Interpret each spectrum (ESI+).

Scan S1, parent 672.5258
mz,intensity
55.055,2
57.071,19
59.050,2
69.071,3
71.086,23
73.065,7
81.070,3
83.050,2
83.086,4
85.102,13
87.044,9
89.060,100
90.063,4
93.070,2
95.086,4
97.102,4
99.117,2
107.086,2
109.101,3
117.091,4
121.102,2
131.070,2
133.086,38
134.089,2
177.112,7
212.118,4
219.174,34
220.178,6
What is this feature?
Ion formula probably C34H74NO11+. This spectrum alone may not be enough to confirm it. Retention 3395 s.
Annotated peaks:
- 57.071: C4H9+
- 71.086: C5H11+
- 73.065: C4H9O+
- 83.086: C6H11+
- 85.102: C6H13+
- 87.044: C4H7O2+
- 89.060: C4H9O2+
- 95.086: C7H11+
- 117.091: C6H13O2+
- 133.086: C6H13O3+
- 177.112: C8H17O4+
- 219.174: C15H23O+
Chance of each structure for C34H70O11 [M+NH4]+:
- CCCCCCCCCCOCC(C)OCC(C)OCC(C)OCC(C)OCCOCCOCCOCCOCCOCCO (in silico): 10%
- none of these: 90%

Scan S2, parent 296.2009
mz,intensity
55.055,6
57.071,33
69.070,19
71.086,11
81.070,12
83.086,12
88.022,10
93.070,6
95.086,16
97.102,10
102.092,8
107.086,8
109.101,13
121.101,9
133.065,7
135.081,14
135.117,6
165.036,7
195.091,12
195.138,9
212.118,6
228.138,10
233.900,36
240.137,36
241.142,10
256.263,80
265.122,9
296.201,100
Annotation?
Neutral losses: C4H8 to 240.137, C5H8 to 228.138. Low-mass fragments fit 135.117 C10H15+, 135.081 C9H11O+, 121.101 C9H13+, 109.101 C8H13+, 107.086 C8H11+, 102.092 C5H12NO+, 97.102 C7H13+, 95.086 C7H11+, 93.070 C7H9+, 83.086 C6H11+, 81.070 C6H9+. Formula: undetermined. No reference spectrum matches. Retention 3393 s.

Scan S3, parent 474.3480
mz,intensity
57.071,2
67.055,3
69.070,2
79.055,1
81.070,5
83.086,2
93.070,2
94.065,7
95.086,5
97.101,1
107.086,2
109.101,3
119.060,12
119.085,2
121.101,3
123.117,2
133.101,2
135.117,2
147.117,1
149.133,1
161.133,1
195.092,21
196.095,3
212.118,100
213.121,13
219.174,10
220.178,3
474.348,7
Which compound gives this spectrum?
Low-mass fragments fit 119.060 C7H7N2+, 94.065 C6H8N+, 81.070 C6H9+. Tentative formulas, best first: C31H44N3O+, score 0.18. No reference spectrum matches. Retention 3385 s.

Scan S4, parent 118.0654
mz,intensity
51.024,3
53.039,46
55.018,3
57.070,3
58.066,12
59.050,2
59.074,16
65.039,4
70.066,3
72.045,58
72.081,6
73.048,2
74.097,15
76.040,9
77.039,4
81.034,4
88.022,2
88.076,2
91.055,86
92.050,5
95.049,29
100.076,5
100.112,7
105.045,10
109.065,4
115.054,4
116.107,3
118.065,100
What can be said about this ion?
Composition C8H8N+; not identified further. Retention 3397 s.

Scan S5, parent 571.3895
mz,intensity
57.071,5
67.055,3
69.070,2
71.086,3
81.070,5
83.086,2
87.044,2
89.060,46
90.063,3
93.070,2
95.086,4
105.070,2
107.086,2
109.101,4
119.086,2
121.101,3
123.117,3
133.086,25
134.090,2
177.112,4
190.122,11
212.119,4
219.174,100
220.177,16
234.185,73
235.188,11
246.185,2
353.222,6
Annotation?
Low-mass fragments fit 133.086 C6H13O3+, 89.060 C4H9O2+, 81.070 C6H9+. Commonly read as 133.086 (polyethylene glycol unit), 89.060 (polyethylene glycol unit), though other structures fit. Formula: undetermined. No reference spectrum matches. Retention 3387 s.

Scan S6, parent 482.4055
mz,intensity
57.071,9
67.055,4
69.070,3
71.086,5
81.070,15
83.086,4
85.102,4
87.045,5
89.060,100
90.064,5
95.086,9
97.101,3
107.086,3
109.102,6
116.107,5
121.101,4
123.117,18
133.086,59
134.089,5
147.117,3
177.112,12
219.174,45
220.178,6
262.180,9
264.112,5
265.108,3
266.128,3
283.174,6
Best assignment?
Low-mass fragments fit 133.086 C6H13O3+, 123.117 C9H15+, 109.102 C8H13+, 95.086 C7H11+, 89.060 C4H9O2+, 81.070 C6H9+. Commonly read as 133.086 (polyethylene glycol unit), 89.060 (polyethylene glycol unit), though other structures fit. Formula: undetermined. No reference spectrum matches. Retention 3390 s.

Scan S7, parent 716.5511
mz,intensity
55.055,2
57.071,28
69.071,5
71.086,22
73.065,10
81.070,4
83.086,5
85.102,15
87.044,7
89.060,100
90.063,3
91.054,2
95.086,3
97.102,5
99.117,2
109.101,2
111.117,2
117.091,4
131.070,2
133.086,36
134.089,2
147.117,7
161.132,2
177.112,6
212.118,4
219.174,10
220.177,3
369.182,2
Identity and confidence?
[M+NH4]+ of C36H74O12; a weak lead is CCCCCCCCCCCCCCOCCOCCOCCOCCOCCOCCOCCOCCOCCOCCOCCO or something close to it. Class: Organooxygen compounds. Retention 3387 s.
Annotated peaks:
- 57.071: C4H9+
- 69.071: C5H9+
- 71.086: C5H11+
- 73.065: C4H9O+
- 83.086: C6H11+
- 85.102: C6H13+
- 87.044: C4H7O2+
- 89.060: C4H9O2+
- 97.102: C7H13+
- 133.086: C6H13O3+
- 147.117: C11H15+
- 177.112: C8H17O4+
- 219.174: C15H23O+
Chance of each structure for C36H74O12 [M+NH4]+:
- CCCCCCCCCCCCCCOCCOCCOCCOCCOCCOCCOCCOCCOCCOCCOCCO: 55%
- none of these: 45%

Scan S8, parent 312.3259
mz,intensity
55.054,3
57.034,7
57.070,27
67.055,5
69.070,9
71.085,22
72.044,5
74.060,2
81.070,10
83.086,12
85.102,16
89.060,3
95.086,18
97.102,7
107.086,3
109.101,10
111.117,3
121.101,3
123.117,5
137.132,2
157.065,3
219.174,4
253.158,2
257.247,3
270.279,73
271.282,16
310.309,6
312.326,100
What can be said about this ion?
Ion C20H42NO+, likely [M+H]+ of C20H41NO; structure open. Retention 3393 s.
Annotated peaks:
- 55.054: C4H7+
- 57.034: C3H5O+
- 57.070: C4H9+
- 67.055: C5H7+
- 69.070: C5H9+
- 71.085: C5H11+
- 72.044: C3H6NO+
- 81.070: C6H9+
- 83.086: C6H11+
- 85.102: C6H13+
- 95.086: C7H11+
- 97.102: C7H13+
- 107.086: C8H11+
- 109.101: C8H13+
- 123.117: C9H15+
- 270.279: C17H36NO+ loss of C3H6
- 312.326: precursor

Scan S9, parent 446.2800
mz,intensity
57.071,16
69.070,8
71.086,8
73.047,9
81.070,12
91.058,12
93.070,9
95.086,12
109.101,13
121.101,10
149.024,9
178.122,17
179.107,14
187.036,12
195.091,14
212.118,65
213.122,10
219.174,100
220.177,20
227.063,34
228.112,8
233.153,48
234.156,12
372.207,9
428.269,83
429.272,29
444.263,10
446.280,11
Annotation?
Neutral losses: H2O to 428.269. Low-mass fragments fit 121.101 C9H13+, 109.101 C8H13+, 95.086 C7H11+, 93.070 C7H9+, 81.070 C6H9+, 71.086 C5H11+, 69.070 C5H9+. Formula: undetermined. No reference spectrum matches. Retention 3391 s.

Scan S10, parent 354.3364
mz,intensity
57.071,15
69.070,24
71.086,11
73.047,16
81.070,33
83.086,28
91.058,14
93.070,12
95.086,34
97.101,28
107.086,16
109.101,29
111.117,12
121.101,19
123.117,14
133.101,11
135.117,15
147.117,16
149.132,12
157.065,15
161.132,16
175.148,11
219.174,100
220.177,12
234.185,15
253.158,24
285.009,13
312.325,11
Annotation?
Ion C22H44NO2+, likely [M+NH4]+ of C22H40O2; structure open. Retention 3394 s.
Annotated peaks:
- 57.071: C4H9+
- 69.070: C5H9+
- 71.086: C5H11+
- 81.070: C6H9+
- 83.086: C6H11+
- 93.070: C7H9+
- 95.086: C7H11+
- 97.101: C7H13+
- 107.086: C8H11+
- 109.101: C8H13+
- 111.117: C8H15+
- 121.101: C9H13+
- 123.117: C9H15+
- 133.101: C10H13+
- 135.117: C10H15+
- 147.117: C11H15+
- 149.132: C11H17+
- 161.132: C12H17+
- 175.148: C13H19+

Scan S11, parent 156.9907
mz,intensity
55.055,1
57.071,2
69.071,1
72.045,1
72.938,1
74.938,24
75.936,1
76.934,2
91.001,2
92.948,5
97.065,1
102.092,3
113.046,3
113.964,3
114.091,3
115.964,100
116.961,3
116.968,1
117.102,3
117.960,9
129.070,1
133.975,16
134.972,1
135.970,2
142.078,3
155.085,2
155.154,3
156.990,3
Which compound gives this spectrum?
Reads as inorganic or metal-containing ion. Retention 3391 s.

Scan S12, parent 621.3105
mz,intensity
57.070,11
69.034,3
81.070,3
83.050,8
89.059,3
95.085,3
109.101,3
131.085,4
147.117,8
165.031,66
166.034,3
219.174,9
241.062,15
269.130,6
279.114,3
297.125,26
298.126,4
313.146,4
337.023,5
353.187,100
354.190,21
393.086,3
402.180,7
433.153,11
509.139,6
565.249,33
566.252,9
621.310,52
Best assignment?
Ion formula probably C33H51O7P2+. Retention 3394 s.
Annotated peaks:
- 57.070: C4H9+
- 83.050: C5H7O+
- 147.117: C11H15+
- 165.031: C5H10O4P+
- 219.174: C15H23O+
- 241.062: C11H14O4P+
- 269.130: C14H22O3P+
- 297.125: C15H22O4P+
- 353.187: C19H30O4P+
- 433.153: C19H31O7P2+
- 565.249: C29H43O7P2+ loss of C4H8
- 621.310: precursor
Chance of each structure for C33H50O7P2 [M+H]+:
- CC(C)(C)c1ccc(OP2(=O)OCC3(CO2)COP(=O)(c2ccc(C(C)(C)C)cc2C(C)(C)C)OC3)c(C(C)(C)C)c1 (in silico): 14%
- none of these: 86%

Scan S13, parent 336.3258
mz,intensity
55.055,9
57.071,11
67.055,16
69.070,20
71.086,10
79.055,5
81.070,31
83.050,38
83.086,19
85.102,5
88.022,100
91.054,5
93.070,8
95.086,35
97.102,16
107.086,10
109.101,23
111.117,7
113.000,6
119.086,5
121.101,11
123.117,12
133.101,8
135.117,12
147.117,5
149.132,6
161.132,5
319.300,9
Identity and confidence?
Composition C22H42NO+; not identified further. Retention 3395 s.
Annotated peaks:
- 55.055: C4H7+
- 57.071: C4H9+
- 67.055: C5H7+
- 69.070: C5H9+
- 71.086: C5H11+
- 79.055: C6H7+
- 81.070: C6H9+
- 83.050: C5H7O+
- 83.086: C6H11+
- 85.102: C6H13+
- 91.054: C7H7+
- 93.070: C7H9+
- 95.086: C7H11+
- 97.102: C7H13+
- 107.086: C8H11+
- 109.101: C8H13+
- 111.117: C8H15+
- 119.086: C9H11+
- 121.101: C9H13+
- 123.117: C9H15+
- 133.101: C10H13+
- 135.117: C10H15+
- 147.117: C11H15+
- 149.132: C11H17+
- 161.132: C12H17+
- 319.300: C22H39O+ loss of NH3

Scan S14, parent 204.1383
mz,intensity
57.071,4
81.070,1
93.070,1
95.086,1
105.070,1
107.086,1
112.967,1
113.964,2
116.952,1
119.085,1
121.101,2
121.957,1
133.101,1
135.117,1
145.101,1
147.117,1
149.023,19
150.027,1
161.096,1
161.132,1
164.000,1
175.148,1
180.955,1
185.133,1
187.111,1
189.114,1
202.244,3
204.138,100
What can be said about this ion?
Ion formula probably C13H18NO+. Retention 3394 s.

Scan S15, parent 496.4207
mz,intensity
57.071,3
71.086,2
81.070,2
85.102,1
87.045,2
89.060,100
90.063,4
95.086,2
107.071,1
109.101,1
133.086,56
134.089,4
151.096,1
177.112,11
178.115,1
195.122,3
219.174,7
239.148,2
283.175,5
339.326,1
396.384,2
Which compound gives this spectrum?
Ion C26H58NO7+, likely [M+NH4]+ of C26H54O7; structure open. Retention 3392 s.
Annotated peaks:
- 219.174: C15H23O+
- 283.175: C12H27O7+
Chance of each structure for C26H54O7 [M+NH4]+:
- 3,6,9,12,15,18-Hexaoxadotriacontan-1-ol, CCCCCCCCCCCCCCOCCOCCOCCOCCOCCOCCO: 30%
- CCCCCCCCCCCCC(C)OCCOCCOCCOCCOCCOCCO (in silico): 7%
- none of these: 63%

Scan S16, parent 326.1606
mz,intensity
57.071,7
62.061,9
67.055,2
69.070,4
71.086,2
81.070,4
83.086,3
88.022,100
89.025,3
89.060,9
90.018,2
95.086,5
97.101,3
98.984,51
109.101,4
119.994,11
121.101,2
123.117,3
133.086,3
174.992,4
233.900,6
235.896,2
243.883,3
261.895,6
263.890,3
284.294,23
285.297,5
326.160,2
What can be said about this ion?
[M+H]+ of C17H27NOS2; a weak lead is CN(C)C(=S)Sc1cc(C(C)(C)C)c(O)c(C(C)(C)C)c1 or something close to it. Retention 3396 s.
Annotated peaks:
- 57.071: C4H9+
- 62.061: C2H8NO+
- 88.022: C3H6NS+
- 95.086: C7H11+
- 109.101: C8H13+
- 119.994: C3H6NS2+
- 326.160: precursor
Chance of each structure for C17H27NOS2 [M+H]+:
- CN(C)C(=S)Sc1cc(C(C)(C)C)c(O)c(C(C)(C)C)c1: 28%
- none of these: 72%

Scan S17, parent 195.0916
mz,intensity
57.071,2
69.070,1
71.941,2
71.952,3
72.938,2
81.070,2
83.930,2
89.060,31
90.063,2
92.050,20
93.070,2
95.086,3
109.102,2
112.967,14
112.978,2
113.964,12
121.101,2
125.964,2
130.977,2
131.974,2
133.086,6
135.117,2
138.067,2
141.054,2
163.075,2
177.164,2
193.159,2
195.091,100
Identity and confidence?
Ion formula probably C13H11N2+. May be an in-source fragment. Retention 3398 s.

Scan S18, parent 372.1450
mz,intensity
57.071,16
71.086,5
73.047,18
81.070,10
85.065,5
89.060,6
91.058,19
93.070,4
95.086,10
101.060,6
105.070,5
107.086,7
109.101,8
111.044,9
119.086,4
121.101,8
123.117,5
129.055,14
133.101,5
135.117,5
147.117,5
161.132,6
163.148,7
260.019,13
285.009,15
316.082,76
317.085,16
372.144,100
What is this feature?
Neutral losses: C4H8 to 316.082. Low-mass fragments fit 163.148 C12H19+, 147.117 C11H15+, 135.117 C10H15+, 133.101 C10H13+, 129.055 C6H9O3+, 123.117 C9H15+, 121.101 C9H13+, 119.086 C9H11+, 111.044 C6H7O2+, 109.101 C8H13+, 107.086 C8H11+, 105.070 C8H9+, 101.060 C5H9O2+, 95.086 C7H11+, 93.070 C7H9+, 89.060 C4H9O2+, 85.065 C5H9O+, 81.070 C6H9+. Tentative formulas, best first: C20H22NO6+, score 0.08. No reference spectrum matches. Retention 3396 s.

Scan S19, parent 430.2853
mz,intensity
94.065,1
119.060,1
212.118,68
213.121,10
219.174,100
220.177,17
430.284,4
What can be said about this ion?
Ion formula probably C28H36N3O+. Retention 3389 s.
Annotated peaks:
- 212.118: C13H14N3+
- 219.174: C15H23O+
- 430.284: precursor
Chance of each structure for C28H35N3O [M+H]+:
- CC(C)(C)c1cc(CNC(=Nc2ccccc2)Nc2ccccc2)cc(C(C)(C)C)c1O (in silico): 13%
- none of these: 87%

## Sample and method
Sample origin: Nelumbo nucifera
Mass spectrometer: Q Exactive
Study design: Lotus leaf (Nelumbinis Folium) was analysed by LC-MS/MS for a GNPS molecular networking workshop.
Sample metadata: method: Q Exactive; material: leaf
Dataset: Workshop molecular network
Tags: Lotus leaf (Nelumbinis Folium), GNPS
